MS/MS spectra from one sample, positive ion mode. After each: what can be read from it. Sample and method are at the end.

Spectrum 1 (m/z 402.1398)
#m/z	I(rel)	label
385.1554	0.36
367.1391	1.00
367.1018	0.80	C17H19O9+ loss of H2O + NH3
349.1283	0.97
349.0911	0.48	C17H17O8+ loss of 2 H2O + NH3
339.1076	0.45	C16H19O8+ loss of CH5NO2
331.1178	0.51
321.1336	0.57
321.0970	0.50	C16H17O7+ loss of CH7NO3
303.1226	0.63
Annotation: Likely formula C17H20O10 ([M+NH4]+, ion C17H24NO10+). Elutes at 3.8 min.

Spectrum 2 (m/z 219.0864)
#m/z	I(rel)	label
201.1121	0.07
159.1165	0.03
159.0654	1.00	C7H11O4+ loss of C2H4O2
143.0705	0.05	C7H11O3+ loss of C2H4O3
135.1166	0.04
129.0547	0.06	C6H9O3+ loss of C3H6O3
117.0549	0.09	C5H9O3+ loss of C4H6O3
115.0755	0.10	C6H11O2+ loss of C3H4O4
111.0441	0.12	C6H7O2+ loss of C3H8O4
83.0493	0.03
Annotation: Likely formula C9H14O6 ([M+H]+, ion C9H15O6+). Elutes at 5.1 min.
Ranked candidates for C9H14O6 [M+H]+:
- 0.20 triacetin, CC(=O)OCC(COC(C)=O)OC(C)=O
- 0.80 something else

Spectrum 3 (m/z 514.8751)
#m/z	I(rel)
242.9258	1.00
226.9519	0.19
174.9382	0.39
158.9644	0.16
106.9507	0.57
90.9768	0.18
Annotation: Reads as inorganic or metal-containing ion. Elutes at 0.6 min.

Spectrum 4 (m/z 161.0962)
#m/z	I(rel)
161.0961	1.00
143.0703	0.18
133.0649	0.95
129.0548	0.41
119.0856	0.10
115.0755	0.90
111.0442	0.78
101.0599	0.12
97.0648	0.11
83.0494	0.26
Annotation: Composition C11H13O+; not identified further. Elutes at 5.7 min.

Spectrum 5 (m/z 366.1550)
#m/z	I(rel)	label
366.1562	1.00	C18H24NO7+ precursor
349.1682	0.09
349.1279	0.21	C18H21O7+ loss of NH3
348.1478	0.19
334.1289	0.55	C17H20NO6+ loss of CH4O
331.1183	0.13	C18H19O6+ loss of H2O + NH3
316.1183	0.40	C17H18NO5+ loss of CH6O2
302.1034	0.13	C16H16NO5+ loss of C2H8O2
288.1241	0.13	C16H18NO4+ loss of C2H6O3
274.1073	0.25	C15H16NO4+ loss of C3H8O3
Annotation: Likely formula C18H23NO7 ([M+H]+, ion C18H24NO7+). Elutes at 4.2 min.

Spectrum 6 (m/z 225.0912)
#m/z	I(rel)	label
225.0911	0.63	C15H13O2+ precursor
193.1015	0.13
147.0442	0.21	C9H7O2+ loss of C6H6
123.1170	0.11
121.1014	0.10
109.1012	0.12
107.0854	0.10
105.0337	1.00	C7H5O+ loss of C8H8O
99.0441	0.11	C5H7O2+ loss of C10H6
95.0856	0.14
Annotation: Tentatively Dibenzoylmethane, O=C(CC(=O)c1ccccc1)c1ccccc1 (C15H12O2, [M+H]+). The call may need more than this one scan. Elutes at 10.6 min.
Ranked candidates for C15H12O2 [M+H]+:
- 0.52 Dibenzoylmethane, O=C(CC(=O)c1ccccc1)c1ccccc1
- 0.48 something else

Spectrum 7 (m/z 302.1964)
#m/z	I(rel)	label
285.1339	0.80
267.1229	1.00
249.1119	0.57
239.1286	0.44	C13H19O4+ loss of C2H9NO
235.0957	0.28
221.1178	0.60	C13H17O3+ loss of C2H11NO2
207.1026	0.35	C12H15O3+ loss of C3H13NO2
203.1064	0.29	C13H15O2+ loss of C2H13NO3
189.0905	0.35	C12H13O2+ loss of C3H15NO3
179.1068	0.34
Annotation: Likely formula C15H24O5 ([M+NH4]+, ion C15H28NO5+). Elutes at 5.2 min.

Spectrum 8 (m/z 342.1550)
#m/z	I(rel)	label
342.1548	1.00	C16H24NO7+ precursor
325.1330	0.71
324.1447	0.28	C16H22NO6+ loss of H2O
324.1086	0.46
307.1196	0.63
297.1444	0.81
289.1078	0.35	C16H17O5+ loss of 2 H2O + NH3
279.1342	0.28
278.1035	0.26	C14H16NO5+ loss of C2H8O2
261.1132	0.38	C15H17O4+ loss of CH7NO3
Annotation: Ion formula probably C16H24NO7+. This ion alone may not settle the call. Elutes at 3.1 min.

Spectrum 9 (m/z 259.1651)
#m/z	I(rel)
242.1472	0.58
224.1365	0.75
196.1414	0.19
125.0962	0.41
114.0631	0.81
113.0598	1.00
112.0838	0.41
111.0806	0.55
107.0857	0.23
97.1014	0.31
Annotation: Low-mass fragments fit 125.0962 C8H13O+, 113.0598 C6H9O2+, 111.0806 C7H11O+, 107.0857 C8H11+, 97.1014 C7H13+. No formula scored well. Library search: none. Elutes at 6.5 min.

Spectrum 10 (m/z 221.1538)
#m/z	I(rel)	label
221.1536	0.81	C14H21O2+ precursor
203.1432	0.42	C14H19O+ loss of H2O
180.1022	1.00
175.1481	0.22	C13H19+ loss of CH2O2
163.1119	0.35	C11H15O+ loss of C3H6O
161.1328	0.28	C12H17+ loss of C2H4O2
152.0706	0.27
133.1012	0.20	C10H13+ loss of C4H8O2
123.0807	0.18	C8H11O+ loss of C6H10O
105.0699	0.19	C8H9+ loss of C6H12O2
Annotation: Composition C14H21O2+; not identified further. Elutes at 8.2 min.

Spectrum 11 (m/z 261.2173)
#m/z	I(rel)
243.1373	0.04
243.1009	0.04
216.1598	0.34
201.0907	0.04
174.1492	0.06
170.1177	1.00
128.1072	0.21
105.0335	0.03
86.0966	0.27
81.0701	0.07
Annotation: Mass differences fit C2H7N to 216.1598. Low-mass fragments fit 174.1492 C9H20NO2+, 128.1072 C7H14NO+, 86.0966 C5H12N+, 81.0701 C6H9+. Candidate ion formulas, none certain: C13H29N2O3+ (51% of fragment height). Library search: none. Elutes at 7.1 min.

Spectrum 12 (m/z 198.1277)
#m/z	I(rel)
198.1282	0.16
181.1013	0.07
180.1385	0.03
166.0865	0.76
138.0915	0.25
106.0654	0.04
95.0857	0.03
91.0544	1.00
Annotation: Composition C14H16N+; not identified further. Elutes at 4.6 min.

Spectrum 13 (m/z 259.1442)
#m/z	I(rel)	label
259.1449	1.00	C15H19N2O2+ precursor
244.1207	0.43	C14H16N2O2+•
243.1136	0.09	C14H15N2O2+ loss of CH4
242.1476	0.31
242.1183	0.31	C15H16NO2+ loss of NH3
224.1366	0.21
214.1228	0.55	C14H16NO+ loss of CH3NO
206.1261	0.24
196.1415	0.08
178.1310	0.08
Annotation: Likely formula C15H18N2O2 ([M+H]+, ion C15H19N2O2+). Elutes at 6.1 min.

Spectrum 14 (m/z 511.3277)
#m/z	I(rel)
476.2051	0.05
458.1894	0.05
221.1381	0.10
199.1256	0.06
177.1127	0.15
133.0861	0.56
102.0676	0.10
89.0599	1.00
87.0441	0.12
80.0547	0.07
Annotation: Low-mass fragments fit 133.0861 C6H13O3+, 89.0599 C4H9O2+, 87.0441 C4H7O2+. Candidate ion formulas, none certain: C28H47O8+ (68% of fragment height). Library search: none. Elutes at 5.6 min.

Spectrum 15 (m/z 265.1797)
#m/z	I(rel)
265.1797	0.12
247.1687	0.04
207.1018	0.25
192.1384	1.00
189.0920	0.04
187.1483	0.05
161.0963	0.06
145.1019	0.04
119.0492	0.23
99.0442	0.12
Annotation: Composition C16H25O3+; not identified further. Much of the strong signal is not assigned to this ion. Elutes at 8.0 min.

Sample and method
Source given for the study: environmental samples
Mass spectrometer: Q Exactive
Study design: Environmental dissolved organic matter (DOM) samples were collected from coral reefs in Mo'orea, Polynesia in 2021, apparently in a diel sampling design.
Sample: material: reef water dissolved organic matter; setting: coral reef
Study: Moorea2021 Diel PearlJam Recharge
